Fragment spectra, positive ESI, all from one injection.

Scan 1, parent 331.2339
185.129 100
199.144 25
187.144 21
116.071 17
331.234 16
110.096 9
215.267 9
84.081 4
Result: Ranked ion formulas (unconfirmed): C15H31N4O4+ (score 0.57, explains 81%). The first would be C15H30N4O4 as [M+H]+. If C15H31N4O4+: main product ions: 199.144 C10H19N2O2+, 187.144 C9H19N2O2+, 185.129 C9H17N2O2+, 116.071 C5H10NO2+, 110.096 C7H12N+, 84.081 C5H10N+. It comes off at 349 s.

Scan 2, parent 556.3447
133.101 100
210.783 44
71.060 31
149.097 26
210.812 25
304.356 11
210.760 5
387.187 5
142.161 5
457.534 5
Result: Low-mass fragments fit 149.097 C10H13O+, 133.101 C10H13+, 71.060 C3H7N2+. It comes off at 357 s.

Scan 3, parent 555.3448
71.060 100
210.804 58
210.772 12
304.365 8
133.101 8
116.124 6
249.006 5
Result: Low-mass fragments fit 133.101 C10H13+, 71.060 C3H7N2+. It comes off at 359 s.

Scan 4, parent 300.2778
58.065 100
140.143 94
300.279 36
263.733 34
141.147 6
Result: Low-mass fragments fit 58.065 C3H8N+. It comes off at 359 s.

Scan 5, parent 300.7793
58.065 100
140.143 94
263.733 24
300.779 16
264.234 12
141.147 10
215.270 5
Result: Low-mass fragments fit 58.065 C3H8N+. It comes off at 360 s.

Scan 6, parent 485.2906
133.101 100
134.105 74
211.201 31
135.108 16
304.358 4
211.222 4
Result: Ion formula C29H41O6+; adduct and structure open. This ion alone may not settle the call. Some main peaks are unassigned, so the spectrum may be mixed. It comes off at 369 s.

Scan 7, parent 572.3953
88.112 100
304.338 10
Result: Low-mass fragments fit 88.112 C5H14N+. Ranked ion formulas (unconfirmed): C34H54NO6+ (score 0.43, explains 59%). It comes off at 371 s.

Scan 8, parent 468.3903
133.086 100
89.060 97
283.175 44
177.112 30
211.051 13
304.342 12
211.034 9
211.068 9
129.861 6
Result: C24H54NO7+; most likely C24H50O7 as [M+NH4]+. No structure assigned. It comes off at 387 s.
Fragment ions: m/z 283.175 C12H27O7+
Structure candidates for C24H50O7 [M+NH4]+, most likely first: Hexaethylene glycol monododecyl ether, CCCCCCCCCCCCOCCOCCOCCOCCOCCOCCO (0.15); CCCCCCCCCCC(C)OCCOCCOCCOCCOCCOCCO (in silico) (0.05); CCCCCCCC(CCCC)OCCOCCOCCOCCOCCOCCO (0.04); something else (0.76)

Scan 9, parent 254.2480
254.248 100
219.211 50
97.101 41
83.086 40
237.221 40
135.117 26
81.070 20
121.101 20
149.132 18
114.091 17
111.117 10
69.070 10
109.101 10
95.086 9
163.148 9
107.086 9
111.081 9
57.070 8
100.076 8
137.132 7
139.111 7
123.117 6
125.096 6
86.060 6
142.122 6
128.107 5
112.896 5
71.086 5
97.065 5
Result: C16H32NO+; most likely C16H31NO as [M+H]+. No structure assigned. Likely class: Fatty Acyls. It comes off at 394 s.
Fragment ions: m/z 57.070 C4H9+; m/z 69.070 C5H9+; m/z 71.086 C5H11+; m/z 81.070 C6H9+; m/z 83.086 C6H11+; m/z 86.060 C4H8NO+; m/z 95.086 C7H11+; m/z 97.065 C6H9O+; m/z 97.101 C7H13+; m/z 100.076 C5H10NO+; m/z 107.086 C8H11+; m/z 109.101 C8H13+; m/z 111.081 C7H11O+; m/z 111.117 C8H15+; m/z 114.091 C6H12NO+; m/z 121.101 C9H13+; m/z 123.117 C9H15+; m/z 125.096 C8H13O+; m/z 128.107 C7H14NO+; m/z 135.117 C10H15+; m/z 137.132 C10H17+; m/z 139.111 C9H15O+; m/z 142.122 C8H16NO+; m/z 219.211 C16H27+ (loss of H2O + NH3); m/z 237.221 C16H29O+ (loss of NH3); m/z 254.248 precursor

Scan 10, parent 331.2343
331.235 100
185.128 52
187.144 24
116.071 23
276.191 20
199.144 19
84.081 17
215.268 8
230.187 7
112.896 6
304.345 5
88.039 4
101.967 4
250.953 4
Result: Tentative composition C15H31N4O4+. It comes off at 395 s.
Fragment ions: m/z 84.081 C5H10N+; m/z 88.039 C3H6NO2+; m/z 116.071 C5H10NO2+; m/z 185.128 C9H17N2O2+; m/z 187.144 C9H19N2O2+; m/z 199.144 C10H19N2O2+; m/z 230.187 C11H24N3O2+; m/z 276.191 C12H26N3O4+ (loss of C3H5N); m/z 331.235 precursor

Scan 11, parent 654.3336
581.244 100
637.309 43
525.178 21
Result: Tentative composition C33H54NO8P2+. It comes off at 398 s.
Fragment ions: m/z 525.178 C25H35O8P2+; m/z 581.244 C29H43O8P2+ (loss of C4H11N)
Structure candidates for C33H50O8P2 [M+NH4]+, most likely first: CC(C)(C)c1ccc(OP2(=O)OCC3(CO2)COP(=O)(Oc2ccc(C(C)(C)C)cc2C(C)(C)C)OC3)c(C(C)(C)C)c1 (0.33); something else (0.67)

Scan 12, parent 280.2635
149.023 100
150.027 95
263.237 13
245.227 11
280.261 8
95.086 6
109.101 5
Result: Tentative composition C18H34NO+. Some main peaks are unassigned, so the spectrum may be mixed. It comes off at 399 s.

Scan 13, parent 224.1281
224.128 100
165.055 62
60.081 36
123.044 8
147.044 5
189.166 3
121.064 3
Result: Likely tyrosine betaine, C[N+](C)(C)C(Cc1ccc(O)cc1)C(=O)O (C12H18NO3, [M]+). Likely class: Carboxylic acids and derivatives. It comes off at 402 s.
Fragment ions: m/z 60.081 C3H10N+ protonated trimethylamine; m/z 121.064 C8H9O+; m/z 123.044 C7H7O2+; m/z 147.044 C9H7O2+ (loss of C3H11NO); m/z 165.055 C9H9O3+ from *C(Cc1ccc(O)cc1)C(=O)O; m/z 224.128 precursor
Structure candidates for C12H18NO3 [M]+, most likely first: tyrosine betaine, C[N+](C)(C)C(Cc1ccc(O)cc1)C(=O)O (0.73); something else (0.27)

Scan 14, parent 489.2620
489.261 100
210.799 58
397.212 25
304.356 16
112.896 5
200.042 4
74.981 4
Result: Tentative composition C29H38NaO5+. This ion alone may not settle the call. It comes off at 402 s.

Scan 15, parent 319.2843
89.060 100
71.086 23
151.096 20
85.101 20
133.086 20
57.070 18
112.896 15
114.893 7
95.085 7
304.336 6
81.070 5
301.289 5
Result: C18H39O4+; most likely C18H38O4 as [M+H]+. No structure assigned. It comes off at 404 s.
Fragment ions: m/z 57.070 C4H9+; m/z 71.086 C5H11+; m/z 81.070 C6H9+; m/z 85.101 C6H13+; m/z 95.085 C7H11+; m/z 151.096 C6H15O4+
Structure candidates for C18H38O4 [M+H]+, most likely first: Triethylene Glycol Monododecyl Ether, CCCCCCCCCCCCOCCOCCOCCO (0.30); something else (0.70)

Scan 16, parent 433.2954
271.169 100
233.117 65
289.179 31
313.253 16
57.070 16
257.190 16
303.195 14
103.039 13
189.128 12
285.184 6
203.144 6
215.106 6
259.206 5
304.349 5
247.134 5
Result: Tentative composition C26H41O5+. It comes off at 404 s.
Fragment ions: m/z 57.070 C4H9+; m/z 103.039 C4H7O3+; m/z 189.128 C13H17O+; m/z 203.144 C14H19O+; m/z 215.106 C14H15O2+; m/z 233.117 C14H17O3+; m/z 257.190 C18H25O+; m/z 259.206 C18H27O+; m/z 271.169 C18H23O2+; m/z 285.184 C19H25O2+; m/z 289.179 C18H25O3+; m/z 303.195 C19H27O3+; m/z 313.253 C22H33O+

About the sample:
Sample origin: Komagataella phaffii
Instrument: Q Exactive HF
Material: yeast cells lipid extract
Method: 2D HILIC-RP LC-MS/MS, positive mode, Q Exactive HF, data-dependent
Project: Komagataella phaffii lipids 2D RP HILIC
Accession: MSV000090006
